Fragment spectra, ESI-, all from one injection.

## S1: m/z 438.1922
[96.960,262] [175.028,368](C9H5NO3-•) [334.110,224] [351.112,1000](C20H17NO5-•) [369.122,265](C20H19NO6-•)
Assignment: Ion formula probably C25H28NO6-. Confidence 0.83.

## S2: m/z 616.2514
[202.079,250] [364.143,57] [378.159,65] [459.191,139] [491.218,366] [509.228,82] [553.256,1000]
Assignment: Formula candidates: C30H38N3O11- (100% of fragment height).

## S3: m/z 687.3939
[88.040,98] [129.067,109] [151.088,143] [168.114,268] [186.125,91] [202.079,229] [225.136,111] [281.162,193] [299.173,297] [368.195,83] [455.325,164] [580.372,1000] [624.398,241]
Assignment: Formula candidates: C31H55N6O11- (100% of fragment height). If right, neutral C31H56N6O11, [M-H]-. Under C31H55N6O11-: fragments: 455.325 C23H43N4O5-, 368.195 C16H26N5O5-, 299.173 C13H23N4O4-, 281.162 C13H21N4O3-, 225.136 C10H17N4O2-, 186.125 C8H16N3O2-, 168.114 C8H14N3O-, 151.088 C8H11N2O-, 129.067 C5H9N2O2-, 88.040 C3H6NO2-.

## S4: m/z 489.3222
[89.024,146](C3H5O3-) [101.024,239](C4H5O3-) [118.051,229] [145.963,211] [161.046,208](C6H9O5-) [179.056,411](C6H11O6-) [181.072,1000](C6H13O6-) [202.079,974] [203.082,155] [225.062,143] [227.077,151] [265.148,706] [420.182,236] [422.197,186]
Assignment: Ion formula probably C29H45O6-. Confidence 0.68.

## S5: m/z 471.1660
[357.098,156](C19H17O7-) [453.155,89](C25H25O8-) [471.166,1000](C25H27O9- precursor)
Assignment: Ion C25H27O9-, likely [M-H]- of C25H28O9; structure open. This scan alone may not settle the call. Confidence 0.86.

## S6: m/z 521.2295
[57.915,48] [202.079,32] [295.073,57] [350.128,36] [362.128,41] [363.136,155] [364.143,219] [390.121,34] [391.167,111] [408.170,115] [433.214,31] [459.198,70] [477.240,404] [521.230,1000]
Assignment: Formula candidates: C29H33N2O7- (85% of fragment height). If right, neutral C29H34N2O7, [M-H]-. Under C29H33N2O7-: assigned ions: 477.240 C28H33N2O5-, 433.214 C26H29N2O4-, 391.167 C23H23N2O4-, 363.136 C21H19N2O4-, 295.073 C16H11N2O4-. Precursor loses CO2 to 477.240.

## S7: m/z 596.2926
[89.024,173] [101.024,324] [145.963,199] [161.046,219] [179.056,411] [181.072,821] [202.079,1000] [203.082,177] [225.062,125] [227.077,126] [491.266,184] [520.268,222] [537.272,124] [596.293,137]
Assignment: Probably LPI 18:2, C27H49O12P, as [M-H]-. The selected precursor is its M+1 isotope peak. Confidence 0.76.

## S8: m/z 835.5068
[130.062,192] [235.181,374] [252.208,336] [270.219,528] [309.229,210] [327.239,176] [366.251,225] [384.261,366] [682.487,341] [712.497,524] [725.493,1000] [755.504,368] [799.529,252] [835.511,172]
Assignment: Precursor loses HCl to 799.529.
